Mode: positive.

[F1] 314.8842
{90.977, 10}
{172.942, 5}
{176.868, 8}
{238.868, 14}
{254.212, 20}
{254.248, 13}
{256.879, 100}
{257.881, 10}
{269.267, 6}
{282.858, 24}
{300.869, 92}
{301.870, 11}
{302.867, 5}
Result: Reads as inorganic or metal-containing ion. Confidence 0.80. RT 3154 s.

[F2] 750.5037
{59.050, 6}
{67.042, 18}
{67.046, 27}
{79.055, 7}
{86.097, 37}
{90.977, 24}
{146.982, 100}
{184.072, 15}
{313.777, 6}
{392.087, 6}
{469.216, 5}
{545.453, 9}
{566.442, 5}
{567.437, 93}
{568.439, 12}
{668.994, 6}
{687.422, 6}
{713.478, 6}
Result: Likely formula C40H74NO8P ([M+Na]+, ion C40H74NNaO8P+). RT 3253 s.

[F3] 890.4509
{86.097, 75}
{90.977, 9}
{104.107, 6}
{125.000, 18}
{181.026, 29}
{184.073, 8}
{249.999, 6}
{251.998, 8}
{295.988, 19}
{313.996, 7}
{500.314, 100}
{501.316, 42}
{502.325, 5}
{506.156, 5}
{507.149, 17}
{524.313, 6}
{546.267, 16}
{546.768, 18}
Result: Fragments with one fitting formula: 104.107 C5H14NO+, 86.097 C5H12N+. No confident formula. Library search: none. RT 3258 s.

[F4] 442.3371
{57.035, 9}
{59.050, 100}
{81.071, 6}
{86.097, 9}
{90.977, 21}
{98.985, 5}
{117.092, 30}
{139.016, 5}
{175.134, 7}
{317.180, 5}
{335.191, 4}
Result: Tentatively PPG (7), CC(O)COC(C)COC(C)COC(C)COC(C)COC(C)COC(C)CO (C21H44O8, [M+NH4]+). This ion alone may not settle the call. Confidence 0.56. RT 3280 s.
Assigned peaks: 57.035: C3H5O+ | 59.050: C3H7O+ | 81.071: C6H9+ | 117.092: C6H13O2+ | 175.134: C9H19O3+

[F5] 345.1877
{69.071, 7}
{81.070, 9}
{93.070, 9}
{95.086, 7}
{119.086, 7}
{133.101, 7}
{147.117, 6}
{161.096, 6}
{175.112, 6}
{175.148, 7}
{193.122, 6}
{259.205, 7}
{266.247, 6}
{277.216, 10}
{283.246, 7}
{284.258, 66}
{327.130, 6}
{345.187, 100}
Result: Fragments with one fitting formula: 161.096 C11H13O+, 133.101 C10H13+, 119.086 C9H11+, 95.086 C7H11+, 93.070 C7H9+, 81.070 C6H9+, 69.071 C5H9+. No confident formula. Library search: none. RT 3284 s.

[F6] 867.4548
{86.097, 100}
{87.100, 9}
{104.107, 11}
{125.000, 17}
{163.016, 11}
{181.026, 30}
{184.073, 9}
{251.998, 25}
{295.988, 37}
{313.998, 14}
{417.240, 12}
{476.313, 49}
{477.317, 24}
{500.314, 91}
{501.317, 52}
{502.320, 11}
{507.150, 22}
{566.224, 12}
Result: Fragments with one fitting formula: 104.107 C5H14NO+, 86.097 C5H12N+. No confident formula. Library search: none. RT 3285 s.

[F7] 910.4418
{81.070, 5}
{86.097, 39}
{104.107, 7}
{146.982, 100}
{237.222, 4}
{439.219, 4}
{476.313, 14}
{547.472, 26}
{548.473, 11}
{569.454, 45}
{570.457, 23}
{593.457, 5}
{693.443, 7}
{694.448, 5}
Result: Fragments with one fitting formula: 104.107 C5H14NO+, 86.097 C5H12N+. No confident formula. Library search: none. RT 3321 s.

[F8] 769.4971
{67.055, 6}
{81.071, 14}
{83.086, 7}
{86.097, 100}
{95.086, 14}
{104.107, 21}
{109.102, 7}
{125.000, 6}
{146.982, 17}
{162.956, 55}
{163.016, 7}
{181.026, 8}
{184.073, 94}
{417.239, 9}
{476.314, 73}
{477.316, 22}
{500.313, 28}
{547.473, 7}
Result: Fragments with one fitting formula: 109.102 C8H13+, 104.107 C5H14NO+, 95.086 C7H11+, 86.097 C5H12N+. Commonly read as 104.107 (choline), though other structures fit. No confident formula. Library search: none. RT 3333 s.

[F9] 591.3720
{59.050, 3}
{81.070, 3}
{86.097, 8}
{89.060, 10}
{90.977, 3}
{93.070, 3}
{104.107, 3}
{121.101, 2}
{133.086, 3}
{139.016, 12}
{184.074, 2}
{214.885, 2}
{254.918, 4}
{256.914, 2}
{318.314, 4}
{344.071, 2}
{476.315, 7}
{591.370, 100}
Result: Fragments with one fitting formula: 133.086 C6H13O3+, 121.101 C9H13+, 104.107 C5H14NO+, 93.070 C7H9+, 89.060 C4H9O2+, 86.097 C5H12N+, 81.070 C6H9+. Commonly read as 133.086 (polyethylene glycol unit), 104.107 (choline), 89.060 (polyethylene glycol unit), though other structures fit. No confident formula. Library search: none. RT 3441 s.

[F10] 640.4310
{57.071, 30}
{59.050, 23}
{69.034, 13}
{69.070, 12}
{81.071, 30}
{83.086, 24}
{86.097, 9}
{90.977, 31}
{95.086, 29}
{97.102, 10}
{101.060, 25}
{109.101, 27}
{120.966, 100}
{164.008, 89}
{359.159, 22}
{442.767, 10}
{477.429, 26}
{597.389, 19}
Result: Ion formula C33H64NNaO7P+; adduct and structure open. Class: Glycerophospholipids. Confidence 0.98. RT 3452 s.
Assigned peaks: 57.071: C4H9+ | 59.050: C3H7O+ | 69.034: C4H5O+ | 69.070: C5H9+ | 81.071: C6H9+ | 83.086: C6H11+ | 86.097: C5H12N+ | 95.086: C7H11+ | 97.102: C7H13+ | 101.060: C5H9O2+ | 109.101: C8H13+ | 164.008: C2H8NNaO4P+ | 477.429: C29H58NaO3+

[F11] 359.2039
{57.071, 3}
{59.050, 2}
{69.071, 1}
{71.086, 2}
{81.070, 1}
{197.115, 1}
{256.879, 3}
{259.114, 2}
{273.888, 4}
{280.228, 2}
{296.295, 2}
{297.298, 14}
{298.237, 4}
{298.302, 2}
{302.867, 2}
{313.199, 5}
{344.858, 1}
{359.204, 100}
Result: Precursor loses CH2O2 to 313.199. Fragments with one fitting formula: 81.070 C6H9+, 71.086 C5H11+, 69.071 C5H9+, 57.071 C4H9+. No confident formula. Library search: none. RT 3561 s.

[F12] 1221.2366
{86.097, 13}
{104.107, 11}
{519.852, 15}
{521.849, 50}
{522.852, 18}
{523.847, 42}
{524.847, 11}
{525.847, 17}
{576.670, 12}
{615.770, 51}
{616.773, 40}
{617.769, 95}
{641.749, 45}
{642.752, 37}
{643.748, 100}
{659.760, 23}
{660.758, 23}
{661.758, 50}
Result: Fragments with one fitting formula: 104.107 C5H14NO+, 86.097 C5H12N+. No confident formula. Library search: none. RT 3733 s.

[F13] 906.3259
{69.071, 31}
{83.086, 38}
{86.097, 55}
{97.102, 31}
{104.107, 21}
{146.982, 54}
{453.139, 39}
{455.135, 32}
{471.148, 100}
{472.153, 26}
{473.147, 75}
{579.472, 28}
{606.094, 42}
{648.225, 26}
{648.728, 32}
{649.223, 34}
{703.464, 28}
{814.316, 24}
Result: Fragments with one fitting formula: 104.107 C5H14NO+, 97.102 C7H13+, 86.097 C5H12N+, 83.086 C6H11+, 69.071 C5H9+. Commonly read as 104.107 (choline), though other structures fit. No confident formula. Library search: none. RT 3738 s.

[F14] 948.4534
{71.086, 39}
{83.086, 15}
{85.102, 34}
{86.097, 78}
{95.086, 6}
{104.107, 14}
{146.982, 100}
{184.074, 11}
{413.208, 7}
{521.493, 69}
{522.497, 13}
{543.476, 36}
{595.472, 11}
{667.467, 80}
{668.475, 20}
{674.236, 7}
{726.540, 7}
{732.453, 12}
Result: Fragments with one fitting formula: 104.107 C5H14NO+, 95.086 C7H11+, 86.097 C5H12N+, 85.102 C6H13+, 83.086 C6H11+, 71.086 C5H11+. No confident formula. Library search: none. RT 3816 s.

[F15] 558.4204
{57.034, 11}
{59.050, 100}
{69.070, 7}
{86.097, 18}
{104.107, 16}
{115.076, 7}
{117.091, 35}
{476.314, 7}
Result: [M+NH4]+ of C27H56O10, probably PPG (9), CC(O)COC(C)COC(C)COC(C)COC(C)COC(C)COC(C)COC(C)COC(C)CO. Class: Organooxygen compounds. Confidence 0.88. RT 3866 s.
Assigned peaks: 57.034: C3H5O+ | 59.050: C3H7O+ | 69.070: C5H9+ | 115.076: C6H11O2+ | 117.091: C6H13O2+
Ranked candidates for C27H56O10 [M+NH4]+: 0.88 PPG (9), CC(O)COC(C)COC(C)COC(C)COC(C)COC(C)COC(C)COC(C)COC(C)CO | 0.12 none of these

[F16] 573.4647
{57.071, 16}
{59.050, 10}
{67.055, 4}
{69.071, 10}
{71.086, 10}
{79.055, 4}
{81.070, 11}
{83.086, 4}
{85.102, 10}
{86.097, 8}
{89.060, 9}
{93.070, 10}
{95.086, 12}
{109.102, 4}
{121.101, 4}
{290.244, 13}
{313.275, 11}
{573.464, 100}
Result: Fragments with one fitting formula: 121.101 C9H13+, 109.102 C8H13+, 95.086 C7H11+, 93.070 C7H9+, 89.060 C4H9O2+, 86.097 C5H12N+, 85.102 C6H13+, 83.086 C6H11+, 81.070 C6H9+, 79.055 C6H7+, 67.055 C5H7+. Commonly read as 89.060 (polyethylene glycol unit), 86.097 (leucine or isoleucine immonium), though other structures fit. No confident formula. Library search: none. RT 3895 s.

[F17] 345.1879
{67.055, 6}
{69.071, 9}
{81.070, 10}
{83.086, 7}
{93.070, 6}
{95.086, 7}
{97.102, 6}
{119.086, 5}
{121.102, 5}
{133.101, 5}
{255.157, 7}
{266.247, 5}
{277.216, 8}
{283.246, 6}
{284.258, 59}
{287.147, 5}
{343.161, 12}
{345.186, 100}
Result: Fragments with one fitting formula: 133.101 C10H13+, 121.102 C9H13+, 119.086 C9H11+, 97.102 C7H13+, 95.086 C7H11+, 93.070 C7H9+, 83.086 C6H11+, 81.070 C6H9+, 69.071 C5H9+, 67.055 C5H7+. No confident formula. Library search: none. RT 3906 s.

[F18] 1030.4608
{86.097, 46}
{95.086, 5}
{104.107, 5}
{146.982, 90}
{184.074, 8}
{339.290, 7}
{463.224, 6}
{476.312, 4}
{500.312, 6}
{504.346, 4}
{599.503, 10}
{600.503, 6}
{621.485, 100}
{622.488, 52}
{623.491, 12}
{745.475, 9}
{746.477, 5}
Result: Fragments with one fitting formula: 95.086 C7H11+, 86.097 C5H12N+. No confident formula. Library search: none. RT 3919 s.

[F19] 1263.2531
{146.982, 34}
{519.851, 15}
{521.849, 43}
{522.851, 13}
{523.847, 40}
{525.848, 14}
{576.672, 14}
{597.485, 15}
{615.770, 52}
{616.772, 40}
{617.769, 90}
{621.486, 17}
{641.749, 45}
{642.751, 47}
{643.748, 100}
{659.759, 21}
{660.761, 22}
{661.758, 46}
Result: No confident formula. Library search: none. RT 3932 s.

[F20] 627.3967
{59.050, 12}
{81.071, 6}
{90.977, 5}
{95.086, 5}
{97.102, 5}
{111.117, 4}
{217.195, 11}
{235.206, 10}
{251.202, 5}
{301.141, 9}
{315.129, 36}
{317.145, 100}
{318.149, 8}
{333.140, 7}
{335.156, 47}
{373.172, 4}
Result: Fragments with one fitting formula: 97.102 C7H13+, 81.071 C6H9+. No confident formula. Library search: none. RT 4005 s.

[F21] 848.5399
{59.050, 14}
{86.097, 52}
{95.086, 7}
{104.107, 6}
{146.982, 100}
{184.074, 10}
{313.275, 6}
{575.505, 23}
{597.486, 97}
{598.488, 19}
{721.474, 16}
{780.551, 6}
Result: Fragments with one fitting formula: 104.107 C5H14NO+, 95.086 C7H11+, 86.097 C5H12N+. No confident formula. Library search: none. RT 4015 s.

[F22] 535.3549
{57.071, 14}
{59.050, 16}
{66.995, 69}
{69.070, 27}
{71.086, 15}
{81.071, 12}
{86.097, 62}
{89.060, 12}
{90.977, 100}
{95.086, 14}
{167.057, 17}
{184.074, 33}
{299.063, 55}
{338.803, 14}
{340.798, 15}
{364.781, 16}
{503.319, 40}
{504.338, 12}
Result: Fragments with one fitting formula: 167.057 C6H7N4O2+, 95.086 C7H11+, 89.060 C4H9O2+, 86.097 C5H12N+, 71.086 C5H11+, 69.070 C5H9+. No confident formula. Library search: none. RT 4146 s.

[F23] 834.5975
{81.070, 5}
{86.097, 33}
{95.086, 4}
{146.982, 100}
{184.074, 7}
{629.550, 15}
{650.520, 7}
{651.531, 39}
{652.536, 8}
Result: Likely formula C46H86NO8P ([M+Na]+, ion C46H86NNaO8P+). Class: Glycerophospholipids. Confidence 0.81. RT 4184 s.
Assigned peaks: 81.070: C6H9+ | 86.097: C5H12N+ | 95.086: C7H11+ | 146.982: C2H5NaO4P+ | 629.550: C39H74NaO4+

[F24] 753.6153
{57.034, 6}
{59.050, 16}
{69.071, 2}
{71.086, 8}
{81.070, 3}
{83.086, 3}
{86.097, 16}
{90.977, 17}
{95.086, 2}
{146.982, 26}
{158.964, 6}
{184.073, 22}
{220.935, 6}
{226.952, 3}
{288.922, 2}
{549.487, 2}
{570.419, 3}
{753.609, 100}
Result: Fragments with one fitting formula: 95.086 C7H11+, 86.097 C5H12N+, 83.086 C6H11+, 81.070 C6H9+, 71.086 C5H11+. No confident formula. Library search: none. RT 4216 s.

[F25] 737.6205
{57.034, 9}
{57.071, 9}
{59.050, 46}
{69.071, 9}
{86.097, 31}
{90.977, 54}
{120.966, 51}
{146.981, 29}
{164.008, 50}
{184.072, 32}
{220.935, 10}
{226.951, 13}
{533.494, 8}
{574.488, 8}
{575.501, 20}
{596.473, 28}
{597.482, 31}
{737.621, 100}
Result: Fragments with one fitting formula: 86.097 C5H12N+, 69.071 C5H9+. No confident formula. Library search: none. RT 4219 s.

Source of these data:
Organism or sample type: Bathymodiolus gladius
Mass spectrometer: Q Exactive
Preparation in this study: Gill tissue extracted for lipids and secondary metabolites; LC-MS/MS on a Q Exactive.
Material: gill tissue
Study: Bathymodiolus comp
Accession: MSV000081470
